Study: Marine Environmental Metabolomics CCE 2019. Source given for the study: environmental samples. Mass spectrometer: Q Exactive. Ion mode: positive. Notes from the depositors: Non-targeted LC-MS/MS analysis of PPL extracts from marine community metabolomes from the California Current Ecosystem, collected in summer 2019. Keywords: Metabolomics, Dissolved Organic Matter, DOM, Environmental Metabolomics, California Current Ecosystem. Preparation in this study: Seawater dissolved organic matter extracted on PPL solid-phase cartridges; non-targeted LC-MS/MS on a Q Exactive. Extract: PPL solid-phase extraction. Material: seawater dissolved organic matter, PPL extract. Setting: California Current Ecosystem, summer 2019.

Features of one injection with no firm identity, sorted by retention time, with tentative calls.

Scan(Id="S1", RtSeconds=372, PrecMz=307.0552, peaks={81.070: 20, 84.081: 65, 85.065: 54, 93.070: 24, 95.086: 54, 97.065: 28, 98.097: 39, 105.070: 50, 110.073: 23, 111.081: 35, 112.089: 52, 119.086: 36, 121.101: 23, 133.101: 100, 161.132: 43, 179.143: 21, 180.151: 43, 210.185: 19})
By mass alone: 105.070 C8H9+, 98.097 C6H12N+, 97.065 C6H9O+, 95.086 C7H11+, 93.070 C7H9+, 85.065 C5H9O+, 84.081 C5H10N+, 81.070 C6H9+.

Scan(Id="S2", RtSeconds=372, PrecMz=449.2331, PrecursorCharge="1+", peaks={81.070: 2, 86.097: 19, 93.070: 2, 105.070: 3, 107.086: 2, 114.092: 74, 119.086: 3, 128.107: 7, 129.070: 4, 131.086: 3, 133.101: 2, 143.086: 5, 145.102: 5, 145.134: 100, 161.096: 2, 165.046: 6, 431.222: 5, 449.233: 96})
By mass alone: 145.134 C7H17N2O+, 128.107 C7H14NO+, 114.092 C6H12NO+, 86.097 C5H12N+. Candidate ion formulas, none certain: C29H29N4O+ (score 0.67, explains 87%). Top candidate: [M+H]+ of C29H28N4O.

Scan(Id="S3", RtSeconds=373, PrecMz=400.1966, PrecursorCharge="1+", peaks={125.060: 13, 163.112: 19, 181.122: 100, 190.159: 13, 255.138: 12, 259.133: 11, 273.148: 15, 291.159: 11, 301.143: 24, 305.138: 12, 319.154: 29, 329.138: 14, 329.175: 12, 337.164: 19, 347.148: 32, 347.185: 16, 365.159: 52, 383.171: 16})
Neutral losses: NH3 to 383.171. Likely formula C19H26O8 ([M+NH4]+, ion C19H30NO8+).

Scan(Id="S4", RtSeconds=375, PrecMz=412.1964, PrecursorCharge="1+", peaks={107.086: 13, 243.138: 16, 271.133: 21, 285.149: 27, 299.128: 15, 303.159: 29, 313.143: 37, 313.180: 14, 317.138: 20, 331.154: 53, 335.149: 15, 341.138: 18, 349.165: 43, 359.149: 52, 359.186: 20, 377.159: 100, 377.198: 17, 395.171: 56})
Neutral losses: NH3 to 395.171. Likely formula C20H26O8 ([M+NH4]+, ion C20H30NO8+). Estimated probability 0.96.

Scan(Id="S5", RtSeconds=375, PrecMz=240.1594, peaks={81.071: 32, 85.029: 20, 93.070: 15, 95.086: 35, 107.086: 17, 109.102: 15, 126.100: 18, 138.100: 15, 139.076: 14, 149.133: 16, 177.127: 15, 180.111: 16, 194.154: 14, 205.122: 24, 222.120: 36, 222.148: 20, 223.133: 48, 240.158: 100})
Neutral losses: NH3 to 223.133, H2O + NH3 to 205.122, CH2O2 to 194.154. By mass alone: 149.133 C11H17+, 109.102 C8H13+, 107.086 C8H11+, 95.086 C7H11+, 93.070 C7H9+, 85.029 C4H5O2+, 81.071 C6H9+.

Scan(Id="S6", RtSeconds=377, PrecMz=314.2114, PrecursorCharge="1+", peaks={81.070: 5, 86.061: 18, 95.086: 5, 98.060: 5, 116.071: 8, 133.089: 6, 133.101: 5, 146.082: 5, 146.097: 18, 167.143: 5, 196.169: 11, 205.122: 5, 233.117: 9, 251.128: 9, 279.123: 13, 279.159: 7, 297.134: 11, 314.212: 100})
Ion formula C20H28NO2+; adduct and structure open. A better scan would help confirm this. Estimated probability 0.92.

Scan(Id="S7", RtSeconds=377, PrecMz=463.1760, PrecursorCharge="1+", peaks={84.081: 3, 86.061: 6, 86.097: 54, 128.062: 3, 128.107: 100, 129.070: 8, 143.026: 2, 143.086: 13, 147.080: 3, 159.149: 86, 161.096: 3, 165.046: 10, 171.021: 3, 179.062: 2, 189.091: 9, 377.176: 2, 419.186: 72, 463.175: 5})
Tentative composition C21H33Cl2N2O5+. Estimated probability 0.72.

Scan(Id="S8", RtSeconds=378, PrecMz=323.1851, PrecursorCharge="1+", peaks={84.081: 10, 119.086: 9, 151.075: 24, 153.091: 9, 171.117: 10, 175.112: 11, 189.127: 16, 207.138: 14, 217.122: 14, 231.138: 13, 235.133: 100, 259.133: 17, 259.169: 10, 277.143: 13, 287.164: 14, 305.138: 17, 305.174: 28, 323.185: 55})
Neutral losses: 2 H2O to 287.164, C2H6O to 277.143. By mass alone: 171.117 C13H15+, 119.086 C9H11+, 84.081 C5H10N+.

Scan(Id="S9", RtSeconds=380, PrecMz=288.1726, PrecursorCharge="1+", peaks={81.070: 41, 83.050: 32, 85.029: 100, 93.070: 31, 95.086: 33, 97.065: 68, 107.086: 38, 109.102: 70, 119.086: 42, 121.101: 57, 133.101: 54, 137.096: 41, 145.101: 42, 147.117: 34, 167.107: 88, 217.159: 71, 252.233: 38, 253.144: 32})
By mass alone: 137.096 C9H13O+, 119.086 C9H11+, 109.102 C8H13+, 107.086 C8H11+, 97.065 C6H9O+, 95.086 C7H11+, 85.029 C4H5O2+, 81.070 C6H9+.

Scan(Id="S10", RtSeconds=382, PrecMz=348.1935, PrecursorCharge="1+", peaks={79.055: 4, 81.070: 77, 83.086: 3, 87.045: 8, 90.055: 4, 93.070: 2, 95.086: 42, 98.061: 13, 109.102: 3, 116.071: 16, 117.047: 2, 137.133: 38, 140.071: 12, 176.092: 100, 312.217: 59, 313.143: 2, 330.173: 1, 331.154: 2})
Neutral losses: HCl to 312.217. By mass alone: 140.071 C7H10NO2+, 137.133 C10H17+, 116.071 C5H10NO2+, 98.061 C5H8NO+, 95.086 C7H11+, 87.045 C4H7O2+, 81.070 C6H9+.

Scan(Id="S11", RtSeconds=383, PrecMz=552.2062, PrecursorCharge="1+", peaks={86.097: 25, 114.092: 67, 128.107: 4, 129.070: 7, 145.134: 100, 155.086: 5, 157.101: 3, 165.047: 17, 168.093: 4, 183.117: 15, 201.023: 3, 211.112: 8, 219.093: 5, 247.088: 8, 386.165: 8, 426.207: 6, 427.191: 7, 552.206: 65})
By mass alone: 145.134 C7H17N2O+, 129.070 C10H9+, 114.092 C6H12NO+, 86.097 C5H12N+.

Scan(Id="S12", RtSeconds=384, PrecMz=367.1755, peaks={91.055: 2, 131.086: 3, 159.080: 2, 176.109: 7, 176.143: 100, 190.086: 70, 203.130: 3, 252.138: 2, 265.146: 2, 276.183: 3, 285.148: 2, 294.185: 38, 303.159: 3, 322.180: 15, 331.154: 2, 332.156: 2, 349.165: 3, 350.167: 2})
Tentative composition C19H27O7+. A better scan would help confirm this. Much of the strong signal is not assigned to this ion.

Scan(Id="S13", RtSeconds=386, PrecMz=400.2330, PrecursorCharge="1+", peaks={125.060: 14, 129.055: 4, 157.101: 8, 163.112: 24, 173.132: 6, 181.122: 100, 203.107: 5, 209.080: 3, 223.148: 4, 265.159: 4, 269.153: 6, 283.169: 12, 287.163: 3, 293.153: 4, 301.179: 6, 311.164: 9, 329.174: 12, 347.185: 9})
Likely formula C20H30O7 ([M+NH4]+, ion C20H34NO7+). A better scan would help confirm this. Estimated probability 0.87.

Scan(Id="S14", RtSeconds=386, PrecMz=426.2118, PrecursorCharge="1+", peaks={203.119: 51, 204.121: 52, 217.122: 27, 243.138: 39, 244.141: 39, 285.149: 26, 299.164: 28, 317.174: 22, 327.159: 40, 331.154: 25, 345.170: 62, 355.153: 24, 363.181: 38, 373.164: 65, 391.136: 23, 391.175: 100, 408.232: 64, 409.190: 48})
Likely formula C21H28O8 ([M+NH4]+, ion C21H32NO8+).

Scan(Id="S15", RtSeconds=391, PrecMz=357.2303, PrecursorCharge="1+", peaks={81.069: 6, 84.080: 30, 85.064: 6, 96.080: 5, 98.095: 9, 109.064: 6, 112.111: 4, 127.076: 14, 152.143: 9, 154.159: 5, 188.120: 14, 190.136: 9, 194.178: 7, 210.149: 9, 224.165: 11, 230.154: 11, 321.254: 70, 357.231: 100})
Neutral losses: HCl to 321.254. By mass alone: 154.159 C10H20N+, 152.143 C10H18N+, 127.076 C7H11O2+.

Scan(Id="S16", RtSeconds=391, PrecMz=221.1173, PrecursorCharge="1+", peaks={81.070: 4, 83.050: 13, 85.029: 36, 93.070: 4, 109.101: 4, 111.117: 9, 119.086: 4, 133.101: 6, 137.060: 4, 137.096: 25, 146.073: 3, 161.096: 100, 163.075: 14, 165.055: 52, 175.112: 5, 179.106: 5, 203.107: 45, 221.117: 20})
Neutral losses: H2O to 203.107, C4H8 to 165.055, C2H4O2 to 161.096. Likely formula C13H16O3 ([M+H]+, ion C13H17O3+). Estimated probability 0.86.

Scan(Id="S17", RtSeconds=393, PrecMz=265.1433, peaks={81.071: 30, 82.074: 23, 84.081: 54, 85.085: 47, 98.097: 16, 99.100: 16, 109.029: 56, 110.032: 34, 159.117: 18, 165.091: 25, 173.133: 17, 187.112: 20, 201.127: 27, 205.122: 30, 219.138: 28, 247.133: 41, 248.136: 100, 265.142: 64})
Neutral losses: H2O to 247.133, CH2O2 to 219.138, C2H4O2 to 205.122, CH2O2 + H2O to 201.127. By mass alone: 173.133 C13H17+, 159.117 C12H15+, 109.029 C6H5O2+, 98.097 C6H12N+, 84.081 C5H10N+, 81.071 C6H9+.

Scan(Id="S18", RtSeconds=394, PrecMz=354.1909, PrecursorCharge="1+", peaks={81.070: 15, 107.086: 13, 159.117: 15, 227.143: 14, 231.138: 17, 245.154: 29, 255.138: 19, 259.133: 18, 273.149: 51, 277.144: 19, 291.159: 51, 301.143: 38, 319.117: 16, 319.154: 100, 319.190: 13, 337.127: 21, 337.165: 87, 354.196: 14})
Neutral losses: NH3 to 337.165. Likely formula C18H24O6 ([M+NH4]+, ion C18H28NO6+). Estimated probability 0.98.

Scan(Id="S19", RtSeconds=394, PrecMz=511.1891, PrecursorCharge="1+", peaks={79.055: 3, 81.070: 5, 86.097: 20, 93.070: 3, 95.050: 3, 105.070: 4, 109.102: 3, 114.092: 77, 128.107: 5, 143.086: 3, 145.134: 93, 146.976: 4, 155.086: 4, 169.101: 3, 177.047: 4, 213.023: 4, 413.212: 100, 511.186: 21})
By mass alone: 145.134 C7H17N2O+, 128.107 C7H14NO+, 114.092 C6H12NO+, 86.097 C5H12N+. Candidate ion formulas, none certain: C30H28ClN4O2+ (score 0.18, explains 94%).

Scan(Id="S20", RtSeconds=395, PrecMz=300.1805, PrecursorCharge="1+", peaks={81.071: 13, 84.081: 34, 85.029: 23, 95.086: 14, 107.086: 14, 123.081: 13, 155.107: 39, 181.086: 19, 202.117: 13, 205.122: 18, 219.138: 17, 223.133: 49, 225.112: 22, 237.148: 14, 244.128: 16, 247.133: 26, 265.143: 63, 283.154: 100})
Neutral losses: H2O + NH3 to 265.143. Ion formula C15H26NO5+; adduct and structure open. Estimated probability 1.00.

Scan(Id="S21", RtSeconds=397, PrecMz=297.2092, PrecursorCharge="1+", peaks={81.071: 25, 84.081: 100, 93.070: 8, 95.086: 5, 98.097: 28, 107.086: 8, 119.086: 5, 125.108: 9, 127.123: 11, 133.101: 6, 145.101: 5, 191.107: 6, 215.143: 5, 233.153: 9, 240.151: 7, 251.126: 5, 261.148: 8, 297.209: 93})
By mass alone: 127.123 C7H15N2+, 125.108 C7H13N2+, 107.086 C8H11+, 98.097 C6H12N+, 95.086 C7H11+, 93.070 C7H9+, 84.081 C5H10N+, 81.071 C6H9+.

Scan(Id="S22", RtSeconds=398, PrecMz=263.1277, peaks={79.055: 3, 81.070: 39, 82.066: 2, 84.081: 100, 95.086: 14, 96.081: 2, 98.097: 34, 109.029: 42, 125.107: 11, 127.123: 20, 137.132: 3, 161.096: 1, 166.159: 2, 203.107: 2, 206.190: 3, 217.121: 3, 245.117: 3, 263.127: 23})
By mass alone: 127.123 C7H15N2+, 125.107 C7H13N2+, 109.029 C6H5O2+, 98.097 C6H12N+, 95.086 C7H11+, 84.081 C5H10N+, 81.070 C6H9+.

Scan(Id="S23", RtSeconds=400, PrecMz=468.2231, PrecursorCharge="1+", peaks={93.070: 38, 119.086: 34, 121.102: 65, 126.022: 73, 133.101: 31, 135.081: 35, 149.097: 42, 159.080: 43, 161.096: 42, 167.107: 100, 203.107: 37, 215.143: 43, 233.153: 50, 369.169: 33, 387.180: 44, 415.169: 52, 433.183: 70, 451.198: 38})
Neutral losses: NH3 to 451.198. Likely formula C23H30O9 ([M+NH4]+, ion C23H34NO9+). A better scan would help confirm this. Estimated probability 0.85.

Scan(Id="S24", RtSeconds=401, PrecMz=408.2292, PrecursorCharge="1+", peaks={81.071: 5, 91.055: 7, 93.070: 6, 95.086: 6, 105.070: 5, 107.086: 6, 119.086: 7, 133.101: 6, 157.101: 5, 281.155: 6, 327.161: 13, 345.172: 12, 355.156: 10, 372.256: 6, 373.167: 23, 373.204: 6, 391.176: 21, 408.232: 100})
By mass alone: 119.086 C9H11+, 107.086 C8H11+, 105.070 C8H9+, 95.086 C7H11+, 93.070 C7H9+, 91.055 C7H7+.

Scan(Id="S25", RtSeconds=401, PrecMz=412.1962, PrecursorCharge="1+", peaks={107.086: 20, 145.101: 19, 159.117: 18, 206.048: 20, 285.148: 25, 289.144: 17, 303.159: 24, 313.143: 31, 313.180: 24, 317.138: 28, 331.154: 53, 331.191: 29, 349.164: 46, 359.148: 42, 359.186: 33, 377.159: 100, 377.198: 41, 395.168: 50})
Likely formula C20H26O8 ([M+NH4]+, ion C20H30NO8+).
